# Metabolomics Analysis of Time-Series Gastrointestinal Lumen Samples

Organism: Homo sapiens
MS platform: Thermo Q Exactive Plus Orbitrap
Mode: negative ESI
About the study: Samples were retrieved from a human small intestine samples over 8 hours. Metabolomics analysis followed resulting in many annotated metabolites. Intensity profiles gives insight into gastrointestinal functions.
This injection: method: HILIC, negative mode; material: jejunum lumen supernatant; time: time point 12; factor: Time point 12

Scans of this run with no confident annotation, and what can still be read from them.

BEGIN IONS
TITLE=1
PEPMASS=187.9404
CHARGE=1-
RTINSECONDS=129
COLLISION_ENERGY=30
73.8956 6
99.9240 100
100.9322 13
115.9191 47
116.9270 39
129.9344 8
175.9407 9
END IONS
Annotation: Reads as inorganic or metal-containing ion. Confidence 0.80.

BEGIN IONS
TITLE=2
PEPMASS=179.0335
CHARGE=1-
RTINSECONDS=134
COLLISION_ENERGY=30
135.0435 100 C8H7O2- (CO2 lost)
179.0334 32 C9H7O4- precursor
END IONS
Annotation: Likely formula C9H8O4 ([M-H]-, ion C9H7O4-). This scan alone may not settle the call. Confidence 0.85.
Ranked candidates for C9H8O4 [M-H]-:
- Caffeic acid, O=C(O)C=Cc1ccc(O)c(O)c1: 0.28
- COC(=O)c1ccc(C(=O)O)cc1: 0.05
- 2,3-Dihydroxycinnamic acid, O=C(O)C=Cc1cccc(O)c1O: 0.05
- none of these: 0.62

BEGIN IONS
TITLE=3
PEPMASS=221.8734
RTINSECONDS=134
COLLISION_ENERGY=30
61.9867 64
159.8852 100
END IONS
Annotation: Reads as inorganic or metal-containing ion. Confidence 0.65.

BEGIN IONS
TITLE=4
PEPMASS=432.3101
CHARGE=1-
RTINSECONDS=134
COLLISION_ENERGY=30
74.0231 48 C2H4NO2-
388.3215 3
432.3102 100 C26H42NO4- precursor
END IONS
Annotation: [M-H]- of C26H43NO4; probably Glycolithocholic acid, CC(CCC(=O)NCC(=O)O)C1CCC2C3CCC4CC(O)CCC4(C)C3CCC12C or a near isomer. Confidence 0.75.
Ranked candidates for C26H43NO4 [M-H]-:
- Glycolithocholic acid, CC(CCC(=O)NCC(=O)O)C1CCC2C3CCC4CC(O)CCC4(C)C3CCC12C: 0.21
- CC(CC(O)C(=O)NCC(=O)O)C1CCC2C3CCC4CCCCC4(C)C3CCC12C: 0.07
- none of these: 0.72

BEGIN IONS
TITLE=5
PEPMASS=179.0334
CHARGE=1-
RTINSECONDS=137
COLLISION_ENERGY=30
135.0434 100 C8H7O2- (CO2 lost)
179.0334 34 C9H7O4- precursor
END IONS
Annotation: Likely formula C9H8O4 ([M-H]-, ion C9H7O4-). This scan alone may not settle the call. Confidence 0.85.
Ranked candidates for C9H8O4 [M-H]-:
- Caffeic acid, O=C(O)C=Cc1ccc(O)c(O)c1: 0.28
- COC(=O)c1ccc(C(=O)O)cc1: 0.05
- 2,3-Dihydroxycinnamic acid, O=C(O)C=Cc1cccc(O)c1O: 0.05
- none of these: 0.62

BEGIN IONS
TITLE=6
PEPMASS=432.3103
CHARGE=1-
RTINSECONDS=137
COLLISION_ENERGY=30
74.0231 38 C2H4NO2- glycinate
388.3217 2
432.3102 100 C26H42NO4- precursor
END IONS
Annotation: [M-H]- of C26H43NO4, probably Glycolithocholic acid, CC(CCC(=O)NCC(=O)O)C1CCC2C3CCC4CC(O)CCC4(C)C3CCC12C. Confidence 0.74.
Ranked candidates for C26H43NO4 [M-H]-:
- Glycolithocholic acid, CC(CCC(=O)NCC(=O)O)C1CCC2C3CCC4CC(O)CCC4(C)C3CCC12C: 0.74
- none of these: 0.26

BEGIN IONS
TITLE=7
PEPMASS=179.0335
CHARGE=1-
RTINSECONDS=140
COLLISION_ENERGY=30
135.0434 100 C8H7O2- (CO2 lost)
179.0335 32 C9H7O4- precursor
END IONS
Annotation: Likely formula C9H8O4 ([M-H]-, ion C9H7O4-). This scan alone may not settle the call. Confidence 0.91.
Ranked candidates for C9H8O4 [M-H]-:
- Caffeic acid, O=C(O)C=Cc1ccc(O)c(O)c1: 0.31
- Umbellic acid, O=C(O)C=Cc1ccc(O)cc1O: 0.05
- 2,5-Dihydroxycinnamic acid, O=C(O)C=Cc1cc(O)ccc1O: 0.03
- 2,3-Dihydroxycinnamic acid, O=C(O)C=Cc1cccc(O)c1O: 0.03
- none of these: 0.58

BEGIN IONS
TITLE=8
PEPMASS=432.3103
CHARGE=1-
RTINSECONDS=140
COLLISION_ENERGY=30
74.0231 47 C2H4NO2-
197.9167 7
304.1989 2
388.3203 2
432.3101 100 C26H42NO4- precursor
END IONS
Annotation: [M-H]- of C26H43NO4; probably Glycolithocholic acid, CC(CCC(=O)NCC(=O)O)C1CCC2C3CCC4CC(O)CCC4(C)C3CCC12C or a near isomer. Class: Steroids and steroid derivatives. Confidence 0.75.
Ranked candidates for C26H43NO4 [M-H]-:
- Glycolithocholic acid, CC(CCC(=O)NCC(=O)O)C1CCC2C3CCC4CC(O)CCC4(C)C3CCC12C: 0.21
- CC(CC(O)C(=O)NCC(=O)O)C1CCC2C3CCC4CCCCC4(C)C3CCC12C: 0.07
- none of these: 0.72

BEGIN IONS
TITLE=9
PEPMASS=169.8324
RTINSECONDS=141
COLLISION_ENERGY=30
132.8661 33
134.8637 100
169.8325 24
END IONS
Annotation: Reads as inorganic or metal-containing ion. This scan alone may not settle the call. Confidence 0.76.

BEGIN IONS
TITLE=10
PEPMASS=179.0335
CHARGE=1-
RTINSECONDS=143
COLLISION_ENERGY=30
135.0434 100 C8H7O2- (CO2 lost)
179.0334 30 C9H7O4- precursor
END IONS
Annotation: Likely formula C9H8O4 ([M-H]-, ion C9H7O4-). This scan alone may not settle the call. Confidence 0.91.
Ranked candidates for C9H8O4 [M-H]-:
- Caffeic acid, O=C(O)C=Cc1ccc(O)c(O)c1: 0.31
- Umbellic acid, O=C(O)C=Cc1ccc(O)cc1O: 0.05
- 2,5-Dihydroxycinnamic acid, O=C(O)C=Cc1cc(O)ccc1O: 0.03
- 2,3-Dihydroxycinnamic acid, O=C(O)C=Cc1cccc(O)c1O: 0.03
- none of these: 0.58

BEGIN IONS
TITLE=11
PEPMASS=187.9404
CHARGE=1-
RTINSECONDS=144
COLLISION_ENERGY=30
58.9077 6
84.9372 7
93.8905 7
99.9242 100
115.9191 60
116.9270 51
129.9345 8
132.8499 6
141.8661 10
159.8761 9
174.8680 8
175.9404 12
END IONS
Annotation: Reads as inorganic or metal-containing ion. Confidence 0.80.

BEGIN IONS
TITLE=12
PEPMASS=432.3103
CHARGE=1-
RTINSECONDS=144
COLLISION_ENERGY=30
74.0231 41 C2H4NO2-
197.9156 2
388.3207 2
432.3102 100 C26H42NO4- precursor
END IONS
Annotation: [M-H]- of C26H43NO4; probably Glycolithocholic acid, CC(CCC(=O)NCC(=O)O)C1CCC2C3CCC4CC(O)CCC4(C)C3CCC12C or a near isomer. Class: Steroids and steroid derivatives. Confidence 0.75.
Ranked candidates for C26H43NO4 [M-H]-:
- Glycolithocholic acid, CC(CCC(=O)NCC(=O)O)C1CCC2C3CCC4CC(O)CCC4(C)C3CCC12C: 0.21
- CC(CC(O)C(=O)NCC(=O)O)C1CCC2C3CCC4CCCCC4(C)C3CCC12C: 0.07
- none of these: 0.72

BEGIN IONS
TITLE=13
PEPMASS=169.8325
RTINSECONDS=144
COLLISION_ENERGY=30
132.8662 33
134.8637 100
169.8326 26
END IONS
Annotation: Reads as inorganic or metal-containing ion. This scan alone may not settle the call. Confidence 0.77.

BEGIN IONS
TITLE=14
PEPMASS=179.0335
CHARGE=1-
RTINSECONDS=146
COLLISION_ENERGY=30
135.0434 100 C8H7O2- (CO2 lost)
179.0337 31 C9H7O4- precursor
END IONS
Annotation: Likely formula C9H8O4 ([M-H]-, ion C9H7O4-). Confidence 0.89.

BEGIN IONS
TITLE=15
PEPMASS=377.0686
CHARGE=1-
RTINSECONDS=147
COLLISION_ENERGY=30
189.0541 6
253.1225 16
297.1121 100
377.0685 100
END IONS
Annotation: Likely formula C18H18O7S ([M-H]-, ion C18H17O7S-).

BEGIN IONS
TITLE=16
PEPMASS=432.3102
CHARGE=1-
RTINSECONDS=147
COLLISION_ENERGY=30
74.0231 45 C2H4NO2- glycinate
197.9263 3
432.3100 100 C26H42NO4- precursor
END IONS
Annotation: [M-H]- of C26H43NO4, probably Glycolithocholic acid, CC(CCC(=O)NCC(=O)O)C1CCC2C3CCC4CC(O)CCC4(C)C3CCC12C. Confidence 0.73.
Ranked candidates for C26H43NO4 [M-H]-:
- Glycolithocholic acid, CC(CCC(=O)NCC(=O)O)C1CCC2C3CCC4CC(O)CCC4(C)C3CCC12C: 0.73
- none of these: 0.27

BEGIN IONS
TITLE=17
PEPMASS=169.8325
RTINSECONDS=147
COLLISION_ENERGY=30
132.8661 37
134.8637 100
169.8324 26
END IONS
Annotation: Reads as inorganic or metal-containing ion. This scan alone may not settle the call. Confidence 0.77.

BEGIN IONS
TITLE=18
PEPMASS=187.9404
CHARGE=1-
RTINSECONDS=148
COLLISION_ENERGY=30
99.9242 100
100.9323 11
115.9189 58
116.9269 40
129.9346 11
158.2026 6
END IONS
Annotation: Reads as inorganic or metal-containing ion. Confidence 0.80.

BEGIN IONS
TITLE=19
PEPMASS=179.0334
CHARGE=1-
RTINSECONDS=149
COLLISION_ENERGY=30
135.0434 100 C8H7O2- (CO2 lost)
179.0338 29 C9H7O4- precursor
END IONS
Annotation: Likely formula C9H8O4 ([M-H]-, ion C9H7O4-). This scan alone may not settle the call. Confidence 0.91.
Ranked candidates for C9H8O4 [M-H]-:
- Caffeic acid, O=C(O)C=Cc1ccc(O)c(O)c1: 0.31
- Umbellic acid, O=C(O)C=Cc1ccc(O)cc1O: 0.05
- 2,5-Dihydroxycinnamic acid, O=C(O)C=Cc1cc(O)ccc1O: 0.03
- 2,3-Dihydroxycinnamic acid, O=C(O)C=Cc1cccc(O)c1O: 0.03
- none of these: 0.58
